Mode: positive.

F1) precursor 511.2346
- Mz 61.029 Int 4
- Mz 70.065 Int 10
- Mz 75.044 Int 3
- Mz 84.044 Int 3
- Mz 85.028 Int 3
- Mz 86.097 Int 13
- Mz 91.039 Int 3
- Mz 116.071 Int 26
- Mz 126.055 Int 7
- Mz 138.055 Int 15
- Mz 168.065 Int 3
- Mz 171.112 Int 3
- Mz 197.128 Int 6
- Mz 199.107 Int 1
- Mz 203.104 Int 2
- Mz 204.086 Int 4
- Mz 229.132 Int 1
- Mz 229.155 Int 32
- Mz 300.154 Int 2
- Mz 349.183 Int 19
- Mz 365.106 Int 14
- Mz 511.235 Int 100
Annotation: Neutral losses: C6H10O5 to 349.183. Low-mass fragments fit 168.065 C8H10NO3+, 138.055 C7H8NO2+, 126.055 C6H8NO2+, 116.071 C5H10NO2+, 91.039 C3H7O3+, 86.097 C5H12N+, 85.028 C4H5O2+, 84.044 C4H6NO+, 75.044 C3H7O2+, 70.065 C4H8N+, 61.029 C2H5O2+. No formula scored well. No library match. Elutes at 69 s.

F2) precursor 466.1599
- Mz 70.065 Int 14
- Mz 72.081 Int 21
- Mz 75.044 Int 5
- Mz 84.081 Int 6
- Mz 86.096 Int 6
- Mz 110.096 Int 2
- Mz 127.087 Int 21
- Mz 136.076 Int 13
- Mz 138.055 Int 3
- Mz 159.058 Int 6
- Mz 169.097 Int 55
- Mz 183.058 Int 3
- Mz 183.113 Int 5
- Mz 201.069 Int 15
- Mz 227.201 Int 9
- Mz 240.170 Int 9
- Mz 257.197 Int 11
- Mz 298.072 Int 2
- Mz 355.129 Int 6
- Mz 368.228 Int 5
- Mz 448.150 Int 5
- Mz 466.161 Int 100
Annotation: Low-mass fragments fit 169.097 C8H13N2O2+, 136.076 C8H10NO+, 127.087 C6H11N2O+, 86.096 C5H12N+, 84.081 C5H10N+, 75.044 C3H7O2+, 72.081 C4H10N+, 70.065 C4H8N+. No formula scored well. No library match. Elutes at 86 s.

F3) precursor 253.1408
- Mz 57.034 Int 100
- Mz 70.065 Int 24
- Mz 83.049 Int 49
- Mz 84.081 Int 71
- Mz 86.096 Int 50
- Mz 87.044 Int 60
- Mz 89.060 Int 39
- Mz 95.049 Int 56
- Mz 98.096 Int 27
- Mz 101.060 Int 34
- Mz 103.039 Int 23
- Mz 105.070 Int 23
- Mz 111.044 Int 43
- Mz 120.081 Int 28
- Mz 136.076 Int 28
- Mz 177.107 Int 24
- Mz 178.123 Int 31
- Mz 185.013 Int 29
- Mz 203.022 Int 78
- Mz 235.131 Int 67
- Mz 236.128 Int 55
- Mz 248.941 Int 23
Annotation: Neutral losses: H2O to 235.131. Low-mass fragments fit 120.081 C8H10N+, 103.039 C4H7O3+, 101.060 C5H9O2+, 98.096 C6H12N+, 89.060 C4H9O2+, 87.044 C4H7O2+, 86.096 C5H12N+, 84.081 C5H10N+, 83.049 C5H7O+, 70.065 C4H8N+, 57.034 C3H5O+. No formula scored well. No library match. Elutes at 62 s.

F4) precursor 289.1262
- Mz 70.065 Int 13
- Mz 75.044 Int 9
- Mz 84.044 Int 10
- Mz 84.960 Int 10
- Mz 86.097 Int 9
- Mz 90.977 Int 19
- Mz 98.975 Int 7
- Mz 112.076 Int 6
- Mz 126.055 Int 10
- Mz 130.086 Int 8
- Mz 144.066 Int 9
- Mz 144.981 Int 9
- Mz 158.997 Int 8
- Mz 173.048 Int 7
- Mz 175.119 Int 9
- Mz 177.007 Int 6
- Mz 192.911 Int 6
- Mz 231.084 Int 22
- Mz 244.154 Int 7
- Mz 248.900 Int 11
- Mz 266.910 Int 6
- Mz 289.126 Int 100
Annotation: Low-mass fragments fit 144.066 C6H10NO3+, 130.086 C6H12NO2+, 126.055 C6H8NO2+, 112.076 C6H10NO+, 86.097 C5H12N+, 84.044 C4H6NO+, 75.044 C3H7O2+, 70.065 C4H8N+. No formula scored well. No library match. Elutes at 77 s.

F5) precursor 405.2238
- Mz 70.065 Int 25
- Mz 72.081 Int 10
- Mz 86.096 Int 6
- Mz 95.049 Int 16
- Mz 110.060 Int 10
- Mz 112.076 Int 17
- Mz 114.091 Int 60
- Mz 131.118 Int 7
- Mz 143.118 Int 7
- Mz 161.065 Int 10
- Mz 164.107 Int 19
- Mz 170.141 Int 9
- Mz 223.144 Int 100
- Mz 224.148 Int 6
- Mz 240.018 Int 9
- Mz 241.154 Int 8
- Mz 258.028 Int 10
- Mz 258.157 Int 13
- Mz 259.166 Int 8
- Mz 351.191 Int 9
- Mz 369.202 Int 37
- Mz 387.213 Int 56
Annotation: Neutral losses: H2O to 387.213, 2 H2O to 369.202. Low-mass fragments fit 164.107 C10H14NO+, 143.118 C7H15N2O+, 131.118 C6H15N2O+, 114.091 C6H12NO+, 112.076 C6H10NO+, 110.060 C6H8NO+, 95.049 C6H7O+, 86.096 C5H12N+, 72.081 C4H10N+, 70.065 C4H8N+. Candidate ion formulas, none certain: C18H33N2O8+, score 0.39; C19H29N6O4+, score 0.12. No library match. Elutes at 67 s.

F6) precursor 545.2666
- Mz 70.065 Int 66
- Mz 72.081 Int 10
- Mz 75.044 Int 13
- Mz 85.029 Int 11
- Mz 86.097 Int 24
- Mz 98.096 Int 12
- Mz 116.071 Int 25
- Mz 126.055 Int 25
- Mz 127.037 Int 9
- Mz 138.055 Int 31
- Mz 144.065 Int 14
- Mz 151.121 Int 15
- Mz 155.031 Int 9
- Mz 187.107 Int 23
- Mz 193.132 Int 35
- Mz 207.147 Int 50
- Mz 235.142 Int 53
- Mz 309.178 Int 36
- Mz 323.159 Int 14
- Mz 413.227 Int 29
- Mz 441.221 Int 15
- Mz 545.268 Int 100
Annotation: Low-mass fragments fit 144.065 C6H10NO3+, 138.055 C7H8NO2+, 126.055 C6H8NO2+, 116.071 C5H10NO2+, 98.096 C6H12N+, 86.097 C5H12N+, 85.029 C4H5O2+, 75.044 C3H7O2+, 72.081 C4H10N+, 70.065 C4H8N+. No formula scored well. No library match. Elutes at 61 s.

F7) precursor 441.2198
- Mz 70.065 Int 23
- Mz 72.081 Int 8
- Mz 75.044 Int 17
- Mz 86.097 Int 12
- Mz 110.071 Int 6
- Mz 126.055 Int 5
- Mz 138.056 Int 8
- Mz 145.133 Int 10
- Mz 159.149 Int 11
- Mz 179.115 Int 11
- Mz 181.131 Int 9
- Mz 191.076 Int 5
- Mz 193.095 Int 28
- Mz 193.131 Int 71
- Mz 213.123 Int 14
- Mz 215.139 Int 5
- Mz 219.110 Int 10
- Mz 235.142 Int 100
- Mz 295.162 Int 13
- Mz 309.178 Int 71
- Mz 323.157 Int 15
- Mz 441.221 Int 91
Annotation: Neutral losses: C5H8O4 to 309.178, C6H10O4 to 295.162. Low-mass fragments fit 159.149 C8H19N2O+, 145.133 C7H17N2O+, 138.056 C7H8NO2+, 126.055 C6H8NO2+, 110.071 C5H8N3+, 86.097 C5H12N+, 75.044 C3H7O2+, 72.081 C4H10N+, 70.065 C4H8N+. No formula scored well. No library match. Elutes at 73 s.

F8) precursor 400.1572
- Mz 70.065 Int 41 C4H8N+
- Mz 72.081 Int 12 C4H10N+
- Mz 86.097 Int 13 C5H12N+
- Mz 89.060 Int 28 C4H9O2+
- Mz 100.076 Int 12 C5H10NO+
- Mz 109.026 Int 48 C4H6NaO2+
- Mz 116.071 Int 10 C5H10NO2+
- Mz 118.086 Int 13 C5H12NO2+
- Mz 122.058 Int 79 C5H9NNaO+
- Mz 128.107 Int 12 C7H14NO+
- Mz 133.086 Int 16
- Mz 152.068 Int 16 C6H11NNaO2+
- Mz 168.063 Int 10 C6H11NNaO3+
- Mz 178.123 Int 10 C11H16NO+
- Mz 187.108 Int 13
- Mz 194.079 Int 40 C8H13NNaO3+
- Mz 231.097 Int 16
- Mz 237.160 Int 85
- Mz 268.115 Int 100 C11H19NNaO5+
- Mz 283.176 Int 10
- Mz 383.219 Int 16
- Mz 400.158 Int 71 C16H27NNaO9+ precursor
Annotation: Ion formula probably C16H27NNaO9+. Another ion of the same compound would help confirm this. Elutes at 66 s.

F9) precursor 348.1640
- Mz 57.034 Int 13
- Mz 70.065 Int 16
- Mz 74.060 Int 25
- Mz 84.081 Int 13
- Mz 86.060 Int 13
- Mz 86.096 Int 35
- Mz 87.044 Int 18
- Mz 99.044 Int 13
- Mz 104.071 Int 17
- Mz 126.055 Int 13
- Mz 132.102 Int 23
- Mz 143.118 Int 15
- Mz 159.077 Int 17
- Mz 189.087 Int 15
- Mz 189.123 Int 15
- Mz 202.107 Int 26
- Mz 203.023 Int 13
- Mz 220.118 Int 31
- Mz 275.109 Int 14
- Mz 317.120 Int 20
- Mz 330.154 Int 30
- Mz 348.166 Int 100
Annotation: Neutral losses: H2O to 330.154, C6H10O4 to 202.107. Candidate ion formulas, none certain: C15H26NO8+, score 0.80. If C15H26NO8+: fragments: 330.154 C15H24NO7+, 220.118 C9H18NO5+, 202.107 C9H16NO4+, 132.102 C6H14NO2+, 126.055 C6H8NO2+, 104.071 C4H10NO2+, 99.044 C5H7O2+, 87.044 C4H7O2+, 86.096 C5H12N+, 86.060 C4H8NO+, 84.081 C5H10N+, 74.060 C3H8NO+, 70.065 C4H8N+, 57.034 C3H5O+. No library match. Elutes at 60 s.

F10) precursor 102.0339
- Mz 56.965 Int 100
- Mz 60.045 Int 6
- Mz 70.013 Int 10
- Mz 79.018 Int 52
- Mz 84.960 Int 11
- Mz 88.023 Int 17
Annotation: No formula scored well. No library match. Elutes at 66 s.

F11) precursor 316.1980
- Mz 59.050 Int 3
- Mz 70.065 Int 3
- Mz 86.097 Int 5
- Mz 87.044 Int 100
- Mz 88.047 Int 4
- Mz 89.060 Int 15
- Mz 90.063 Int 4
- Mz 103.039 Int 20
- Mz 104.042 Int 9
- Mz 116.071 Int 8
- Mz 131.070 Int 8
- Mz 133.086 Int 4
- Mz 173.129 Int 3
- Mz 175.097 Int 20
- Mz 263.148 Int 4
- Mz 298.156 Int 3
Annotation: Low-mass fragments fit 116.071 C5H10NO2+, 103.039 C4H7O3+, 89.060 C4H9O2+, 87.044 C4H7O2+. No formula scored well. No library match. Elutes at 61 s.

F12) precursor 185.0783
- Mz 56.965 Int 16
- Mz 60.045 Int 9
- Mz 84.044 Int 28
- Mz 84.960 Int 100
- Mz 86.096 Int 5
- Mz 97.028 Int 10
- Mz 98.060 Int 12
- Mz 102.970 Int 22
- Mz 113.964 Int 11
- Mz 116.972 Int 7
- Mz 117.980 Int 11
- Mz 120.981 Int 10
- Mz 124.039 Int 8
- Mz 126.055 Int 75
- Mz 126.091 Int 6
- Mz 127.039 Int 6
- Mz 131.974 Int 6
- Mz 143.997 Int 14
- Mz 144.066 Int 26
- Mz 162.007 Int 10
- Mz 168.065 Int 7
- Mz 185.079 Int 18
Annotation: Ion formula probably C7H14NaO4+. This spectrum alone may not be enough to confirm it. Much of the strong signal is not assigned to this ion. Elutes at 81 s.

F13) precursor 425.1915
- Mz 70.065 Int 33 C4H8N+
- Mz 72.081 Int 13 C4H10N+
- Mz 85.028 Int 13 C4H5O2+
- Mz 86.096 Int 14 C5H12N+
- Mz 95.049 Int 31 C6H7O+
- Mz 107.049 Int 22 C7H7O+
- Mz 110.060 Int 17 C6H8NO+
- Mz 114.055 Int 31 C5H8NO2+
- Mz 116.071 Int 57 C5H10NO2+
- Mz 122.060 Int 35 C7H8NO+
- Mz 136.076 Int 40 C8H10NO+
- Mz 188.070 Int 14 C11H10NO2+
- Mz 201.091 Int 21 C13H13O2+
- Mz 228.102 Int 38 C14H14NO2+
- Mz 246.112 Int 14 C14H16NO3+
- Mz 264.123 Int 67 C14H18NO4+
- Mz 265.118 Int 47 C13H17N2O4+
- Mz 279.133 Int 29 C14H19N2O4+
- Mz 371.161 Int 100 C20H23N2O5+ loss of 3 H2O
- Mz 372.161 Int 13
- Mz 389.171 Int 84 C20H25N2O6+ loss of 2 H2O
- Mz 407.183 Int 19
Annotation: C20H29N2O8+; most likely C20H28N2O8 as [M+H]+. No structure assigned. Class: Carboxylic acids and derivatives. Elutes at 60 s.

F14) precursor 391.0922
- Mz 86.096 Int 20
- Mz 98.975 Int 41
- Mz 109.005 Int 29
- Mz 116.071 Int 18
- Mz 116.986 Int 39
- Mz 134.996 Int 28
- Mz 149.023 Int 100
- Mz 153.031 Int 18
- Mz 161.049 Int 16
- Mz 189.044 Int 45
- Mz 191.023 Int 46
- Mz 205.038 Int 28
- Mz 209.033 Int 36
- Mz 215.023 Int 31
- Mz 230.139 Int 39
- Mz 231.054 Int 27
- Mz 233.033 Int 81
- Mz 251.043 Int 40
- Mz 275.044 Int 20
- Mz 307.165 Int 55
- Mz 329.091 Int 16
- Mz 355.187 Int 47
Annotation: Low-mass fragments fit 116.071 C5H10NO2+, 86.096 C5H12N+. No formula scored well. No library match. Elutes at 61 s.

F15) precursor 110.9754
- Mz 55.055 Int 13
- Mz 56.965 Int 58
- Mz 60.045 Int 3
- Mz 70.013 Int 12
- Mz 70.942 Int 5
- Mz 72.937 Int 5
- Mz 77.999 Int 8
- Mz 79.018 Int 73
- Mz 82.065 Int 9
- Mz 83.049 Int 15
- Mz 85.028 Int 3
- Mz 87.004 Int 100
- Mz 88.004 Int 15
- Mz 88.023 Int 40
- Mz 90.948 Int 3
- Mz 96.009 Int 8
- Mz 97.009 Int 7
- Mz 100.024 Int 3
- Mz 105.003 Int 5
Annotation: No formula scored well. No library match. Elutes at 68 s.

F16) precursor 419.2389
- Mz 84.081 Int 6 C5H10N+
- Mz 86.097 Int 8 C5H12N+
- Mz 95.049 Int 10 C6H7O+
- Mz 110.060 Int 4
- Mz 111.044 Int 6 C6H7O2+
- Mz 126.091 Int 6 C7H12NO+
- Mz 128.107 Int 11 C7H14NO+
- Mz 145.134 Int 7 C7H17N2O+
- Mz 178.123 Int 10 C11H16NO+
- Mz 184.157 Int 4
- Mz 196.133 Int 3
- Mz 237.160 Int 100 C13H21N2O2+
- Mz 238.163 Int 6
- Mz 254.162 Int 3
- Mz 255.170 Int 6 C13H23N2O3+
- Mz 272.173 Int 6
- Mz 273.180 Int 10 C13H25N2O4+
- Mz 383.218 Int 21 C19H31N2O6+ loss of 2 H2O
- Mz 401.228 Int 41 C19H33N2O7+ loss of H2O
- Mz 402.232 Int 4
Annotation: C19H35N2O8+; most likely C19H34N2O8 as [M+H]+. No structure assigned. Elutes at 64 s.

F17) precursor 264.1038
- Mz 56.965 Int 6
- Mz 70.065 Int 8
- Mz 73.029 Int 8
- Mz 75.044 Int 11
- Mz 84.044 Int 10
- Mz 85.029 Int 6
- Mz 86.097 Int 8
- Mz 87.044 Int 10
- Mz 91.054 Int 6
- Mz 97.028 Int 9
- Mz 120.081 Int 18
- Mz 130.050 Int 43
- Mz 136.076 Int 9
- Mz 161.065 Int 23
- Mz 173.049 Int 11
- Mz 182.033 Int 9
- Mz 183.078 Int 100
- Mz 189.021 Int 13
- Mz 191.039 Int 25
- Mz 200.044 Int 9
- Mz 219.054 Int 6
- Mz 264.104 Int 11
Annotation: Low-mass fragments fit 136.076 C8H10NO+, 120.081 C8H10N+, 97.028 C5H5O2+, 91.054 C7H7+, 87.044 C4H7O2+, 86.097 C5H12N+, 85.029 C4H5O2+, 84.044 C4H6NO+, 75.044 C3H7O2+, 73.029 C3H5O2+, 70.065 C4H8N+. No formula scored well. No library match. Elutes at 78 s.

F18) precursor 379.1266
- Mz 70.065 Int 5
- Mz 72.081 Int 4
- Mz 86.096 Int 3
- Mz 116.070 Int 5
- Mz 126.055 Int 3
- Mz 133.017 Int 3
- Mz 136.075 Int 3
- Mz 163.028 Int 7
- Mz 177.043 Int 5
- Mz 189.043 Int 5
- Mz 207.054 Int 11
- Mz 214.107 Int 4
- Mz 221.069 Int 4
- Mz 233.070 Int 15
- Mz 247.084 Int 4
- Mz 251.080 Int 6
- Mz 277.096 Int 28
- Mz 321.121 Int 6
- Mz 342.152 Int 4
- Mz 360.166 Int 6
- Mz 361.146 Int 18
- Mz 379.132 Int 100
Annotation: Likely metal adduct ion. Elutes at 87 s.

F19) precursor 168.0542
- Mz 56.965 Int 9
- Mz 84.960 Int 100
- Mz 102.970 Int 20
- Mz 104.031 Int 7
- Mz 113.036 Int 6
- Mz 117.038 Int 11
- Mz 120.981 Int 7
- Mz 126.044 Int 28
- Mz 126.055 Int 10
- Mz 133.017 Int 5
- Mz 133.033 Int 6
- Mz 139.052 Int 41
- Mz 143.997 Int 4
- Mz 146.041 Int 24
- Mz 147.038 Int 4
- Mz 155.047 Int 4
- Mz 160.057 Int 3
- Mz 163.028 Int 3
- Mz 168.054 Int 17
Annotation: Likely metal adduct ion. Elutes at 74 s.

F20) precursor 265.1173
- Mz 56.965 Int 5
- Mz 70.065 Int 5 C4H8N+
- Mz 75.044 Int 5 C3H7O2+
- Mz 83.061 Int 5 C4H7N2+
- Mz 84.045 Int 21 C4H6NO+
- Mz 86.097 Int 5 C5H12N+
- Mz 89.060 Int 5 C4H9O2+
- Mz 91.054 Int 16 C7H7+
- Mz 112.991 Int 5
- Mz 120.081 Int 5 C8H10N+
- Mz 129.066 Int 13 C5H9N2O2+
- Mz 130.050 Int 100 C5H8NO3+
- Mz 131.002 Int 5
- Mz 136.076 Int 16 C8H10NO+
- Mz 147.077 Int 11 C5H11N2O3+
- Mz 161.065 Int 7
- Mz 173.049 Int 15
- Mz 183.078 Int 37
- Mz 191.039 Int 6
- Mz 213.007 Int 5
- Mz 219.054 Int 12
- Mz 237.065 Int 6
Annotation: Tentatively Phenylacetylglutamine, NC(=O)CCC(NC(=O)Cc1ccccc1)C(=O)O (C13H16N2O4, [M+H]+). Class: Carboxylic acids and derivatives. Elutes at 73 s.
Ranked candidates for C13H16N2O4 [M+H]+: Phenylacetylglutamine, NC(=O)CCC(NC(=O)Cc1ccccc1)C(=O)O 58%; other 42%

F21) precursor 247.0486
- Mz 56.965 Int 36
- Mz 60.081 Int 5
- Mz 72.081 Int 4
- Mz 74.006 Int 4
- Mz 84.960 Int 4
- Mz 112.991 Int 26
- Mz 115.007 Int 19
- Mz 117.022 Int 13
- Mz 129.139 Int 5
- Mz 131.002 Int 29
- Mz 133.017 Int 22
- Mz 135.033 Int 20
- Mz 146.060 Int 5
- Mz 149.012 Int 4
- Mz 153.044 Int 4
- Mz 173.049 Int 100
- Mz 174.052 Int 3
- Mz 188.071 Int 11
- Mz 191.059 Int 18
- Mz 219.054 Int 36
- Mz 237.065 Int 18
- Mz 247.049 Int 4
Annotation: Reads as calcium adduct ion (CaC9H14NO3Na+). Elutes at 70 s.

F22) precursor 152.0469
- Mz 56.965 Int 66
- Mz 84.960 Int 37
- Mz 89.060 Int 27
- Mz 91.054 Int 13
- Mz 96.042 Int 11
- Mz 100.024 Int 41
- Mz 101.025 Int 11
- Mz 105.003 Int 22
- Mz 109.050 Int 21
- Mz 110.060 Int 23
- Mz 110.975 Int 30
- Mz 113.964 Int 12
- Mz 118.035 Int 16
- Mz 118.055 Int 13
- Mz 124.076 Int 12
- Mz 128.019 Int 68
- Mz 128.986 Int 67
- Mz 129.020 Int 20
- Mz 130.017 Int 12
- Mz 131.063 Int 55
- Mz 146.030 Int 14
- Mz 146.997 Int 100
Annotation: Low-mass fragments fit 91.054 C7H7+, 89.060 C4H9O2+. No formula scored well. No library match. Elutes at 71 s.

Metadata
Sample origin: Homo sapiens
Instrument: Q Exactive
Study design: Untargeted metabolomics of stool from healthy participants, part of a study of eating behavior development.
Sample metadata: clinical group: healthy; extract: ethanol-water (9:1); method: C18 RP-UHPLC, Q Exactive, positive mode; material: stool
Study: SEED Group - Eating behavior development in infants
